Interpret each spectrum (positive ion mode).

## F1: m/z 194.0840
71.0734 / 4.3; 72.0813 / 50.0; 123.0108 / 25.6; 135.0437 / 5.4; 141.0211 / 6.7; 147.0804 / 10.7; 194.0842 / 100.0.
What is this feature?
Tentative composition C7H16NO3S+. Eluted at 22.7 min. CE 35.
Peaks:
194.0842: precursor
123.0108: C3H7O3S+ (loss of C4H9N)
72.0813: C4H10N+

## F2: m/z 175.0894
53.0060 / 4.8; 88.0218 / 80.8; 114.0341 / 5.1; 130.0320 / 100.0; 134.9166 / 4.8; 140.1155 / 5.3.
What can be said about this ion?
Tentative composition C7H15N2OS+. Eluted at 22.7 min. CE 35.
Peaks:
130.0320: C5H8NOS+ (loss of C2H7N)
88.0218: C3H6NS+ (loss of C4H9NO)
Ranked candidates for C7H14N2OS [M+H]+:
N,N-dimethylmorpholine-4-carbothioamide, CN(C)C(=S)N1CCOCC1, p=0.38
not listed, p=0.62

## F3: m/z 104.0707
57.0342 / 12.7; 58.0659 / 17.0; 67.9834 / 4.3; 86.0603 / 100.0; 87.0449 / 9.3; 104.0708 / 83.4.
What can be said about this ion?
Tentatively 3-aminoisobutanoic acid, CC(CN)C(=O)O (C4H9NO2, [M+H]+). Eluted at 22.8 min. CE 35.
Peaks:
104.0708: precursor
87.0449: C4H7O2+ (loss of NH3)
86.0603: C4H8NO+ (loss of H2O)
58.0659: C3H8N+ (loss of CH2O2)
57.0342: C3H5O+ (loss of CH5NO)
Ranked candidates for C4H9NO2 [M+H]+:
3-aminoisobutanoic acid, CC(CN)C(=O)O, p=0.62
not listed, p=0.38

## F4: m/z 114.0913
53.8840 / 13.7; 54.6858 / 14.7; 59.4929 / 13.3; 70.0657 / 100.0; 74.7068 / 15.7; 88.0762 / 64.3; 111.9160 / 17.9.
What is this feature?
Ion formula C6H12NO+; adduct and structure open. Eluted at 22.8 min. CE 35.
Peaks:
88.0762: C4H10NO+ (loss of C2H2)
70.0657: C4H8N+ (loss of C2H4O)
Ranked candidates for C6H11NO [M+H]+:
2,4,5-trimethyl-2,5-dihydro-1,3-oxazole, CC1=NC(C)OC1C, p=0.15
not listed, p=0.85

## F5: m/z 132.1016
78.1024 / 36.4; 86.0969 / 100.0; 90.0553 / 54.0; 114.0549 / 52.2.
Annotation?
C6H14NO2+; most likely C6H13NO2 as [M+H]+. No structure assigned. Likely class: Carboxylic acids and derivatives. The spectrum may be mixed. Eluted at 22.8 min. CE 35.
Peaks:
90.0553: C3H8NO2+ (loss of C3H6)
86.0969: C5H12N+ (loss of CH2O2)
Ranked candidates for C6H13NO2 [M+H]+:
2-(propan-2-ylamino)propanoic acid, CC(C)NC(C)C(=O)O, p=0.23
2-(propylamino)propanoic acid, CCCNC(C)C(=O)O, p=0.08
not listed, p=0.69

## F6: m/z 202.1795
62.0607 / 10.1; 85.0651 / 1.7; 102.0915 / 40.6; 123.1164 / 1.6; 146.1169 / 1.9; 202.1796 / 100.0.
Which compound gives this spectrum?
Likely 4-Hydroxy-1-(2-hydroxyethyl)-2,2,6,6-tetramethylpiperidine, CC1(C)CC(O)CC(C)(C)N1CCO (C11H23NO2, [M+H]+). Likely class: Piperidines. Eluted at 22.9 min. CE 35.
Peaks:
202.1796: precursor
146.1169: C7H16NO2+ (loss of C4H8)
123.1164: C9H15+ (loss of C2H9NO2)
102.0915: C5H12NO+
85.0651: C5H9O+
62.0607: C2H8NO+
Ranked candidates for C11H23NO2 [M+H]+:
4-Hydroxy-1-(2-hydroxyethyl)-2,2,6,6-tetramethylpiperidine, CC1(C)CC(O)CC(C)(C)N1CCO, p=0.78
1-(2-hydroxyethyl)-2,2,5,6-tetramethylpiperidin-4-ol, CC1C(O)CC(C)(C)N(CCO)C1C, p=0.04
1-(2-hydroxyethyl)-2,2,5,5-tetramethylpiperidin-4-ol, CC1(C)CN(CCO)C(C)(C)CC1O, p=0.04
not listed, p=0.14

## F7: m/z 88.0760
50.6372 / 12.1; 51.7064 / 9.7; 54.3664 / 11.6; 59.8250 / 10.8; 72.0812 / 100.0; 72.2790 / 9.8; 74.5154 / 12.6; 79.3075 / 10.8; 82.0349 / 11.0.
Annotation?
Tentative composition C4H10NO+. Eluted at 22.9 min. CE 35.

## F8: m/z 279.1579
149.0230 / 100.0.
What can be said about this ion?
Tentatively MEHP, CCCCC(CC)COC(=O)c1ccccc1C(=O)O (C16H22O4, [M+H]+). Likely class: Benzene and substituted derivatives. Eluted at 23.0 min. CE 35.
Peaks:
149.0230: C8H5O3+
Ranked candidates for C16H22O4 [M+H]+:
MEHP, CCCCC(CC)COC(=O)c1ccccc1C(=O)O, p=0.65
Octyl hydrogen phthalate, CCCCCCCCOC(=O)c1ccccc1C(=O)O, p=0.04
not listed, p=0.31

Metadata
Organism: Mus musculus
Instrument: Thermo Q Exactive Orbitrap
Preparation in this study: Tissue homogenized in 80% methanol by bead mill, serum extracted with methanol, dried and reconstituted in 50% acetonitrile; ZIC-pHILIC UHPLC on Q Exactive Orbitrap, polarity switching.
Treatment: 13C-glucose infusion of dam for 3 hours
Time: embryonic day 18
Health: normal pregnancy (euglycemic)
Material: fetal brain
Genotype: wild type dam
Dataset: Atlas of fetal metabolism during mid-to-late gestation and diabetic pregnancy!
